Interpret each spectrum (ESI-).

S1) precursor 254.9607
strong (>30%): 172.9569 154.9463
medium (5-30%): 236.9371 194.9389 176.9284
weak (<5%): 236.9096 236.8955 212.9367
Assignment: Likely inorganic or metal-containing ion. (p = 0.80) The spectrum may be mixed. RT 979 s. Collision energy 30.

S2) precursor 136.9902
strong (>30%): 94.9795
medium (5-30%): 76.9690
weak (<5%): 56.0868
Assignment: Likely inorganic or metal-containing ion. This scan alone may not settle the call. (p = 0.71). RT 979 s. Collision energy 30.

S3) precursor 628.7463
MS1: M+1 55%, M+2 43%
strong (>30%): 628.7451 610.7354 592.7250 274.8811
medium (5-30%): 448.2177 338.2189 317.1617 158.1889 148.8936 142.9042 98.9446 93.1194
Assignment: Likely inorganic or metal-containing ion. (p = 0.80). RT 979 s. Collision energy 30.

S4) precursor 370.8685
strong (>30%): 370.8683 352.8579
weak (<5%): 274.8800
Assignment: Likely inorganic or metal-containing ion. (p = 0.80). RT 979 s. Collision energy 30.

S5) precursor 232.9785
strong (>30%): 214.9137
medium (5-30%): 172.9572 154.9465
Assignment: Likely inorganic or metal-containing ion. (p = 0.80) The spectrum may be mixed. RT 980 s. Collision energy 30.

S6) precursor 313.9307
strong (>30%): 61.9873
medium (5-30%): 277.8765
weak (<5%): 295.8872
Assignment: Likely inorganic or metal-containing ion. (p = 0.80). RT 980 s. Collision energy 30.

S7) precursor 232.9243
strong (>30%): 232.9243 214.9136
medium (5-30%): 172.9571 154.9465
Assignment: Likely inorganic or metal-containing ion. (p = 0.80). RT 981 s. Collision energy 30.

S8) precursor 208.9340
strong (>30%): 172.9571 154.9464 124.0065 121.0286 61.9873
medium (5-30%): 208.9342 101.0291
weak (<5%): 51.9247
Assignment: Likely metal adduct ion. (p = 0.69). RT 981 s. Collision energy 30.

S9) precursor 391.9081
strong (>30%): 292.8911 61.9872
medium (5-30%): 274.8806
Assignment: Likely inorganic or metal-containing ion. (p = 0.80). RT 981 s. Collision energy 30.

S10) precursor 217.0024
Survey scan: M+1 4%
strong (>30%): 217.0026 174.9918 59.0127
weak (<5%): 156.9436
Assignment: Losses from the precursor: C2H2O to 174.9918. Candidate ion formulas, none certain: C4H11O6P2- (76% of fragment height). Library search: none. RT 982 s. Collision energy 30.

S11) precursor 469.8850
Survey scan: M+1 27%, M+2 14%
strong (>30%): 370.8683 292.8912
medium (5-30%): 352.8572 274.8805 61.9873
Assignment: Likely inorganic or metal-containing ion. (p = 0.80). RT 982 s. Collision energy 30.

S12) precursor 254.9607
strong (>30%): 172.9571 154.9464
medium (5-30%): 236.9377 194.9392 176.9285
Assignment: Likely inorganic or metal-containing ion. (p = 0.80) The spectrum may be mixed. RT 982 s. Collision energy 30.

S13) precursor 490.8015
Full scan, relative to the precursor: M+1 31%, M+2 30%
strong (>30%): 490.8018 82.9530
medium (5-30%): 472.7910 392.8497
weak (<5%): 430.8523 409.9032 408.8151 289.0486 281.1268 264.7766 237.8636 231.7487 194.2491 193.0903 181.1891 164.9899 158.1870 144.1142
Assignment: Likely inorganic or metal-containing ion. (p = 0.65). RT 983 s. Collision energy 30.

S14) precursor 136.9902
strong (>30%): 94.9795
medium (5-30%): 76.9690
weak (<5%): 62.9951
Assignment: Ion formula probably C3H5O4S-. (p = 0.52). RT 983 s. Collision energy 30.
Annotated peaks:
  94.9795: CH3O3S- (C2H2O lost)
  76.9690: CHO2S- (C2H4O2 lost)

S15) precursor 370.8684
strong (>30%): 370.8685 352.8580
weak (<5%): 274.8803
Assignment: Likely inorganic or metal-containing ion. (p = 0.80). RT 983 s. Collision energy 30.

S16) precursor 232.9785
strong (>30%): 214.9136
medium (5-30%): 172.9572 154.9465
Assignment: Likely inorganic or metal-containing ion. (p = 0.80) The spectrum may be mixed. RT 984 s. Collision energy 30.

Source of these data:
Organism: Mus musculus
Instrument: Thermo Q Exactive HF-X Orbitrap
Treatment: fasting 18 h
Material: Liver
Extract: acetonitrile/methanol/water 4/4/2
Method: HILIC negative mode
Genotype: hepatic Pptc7 knockout
Sample: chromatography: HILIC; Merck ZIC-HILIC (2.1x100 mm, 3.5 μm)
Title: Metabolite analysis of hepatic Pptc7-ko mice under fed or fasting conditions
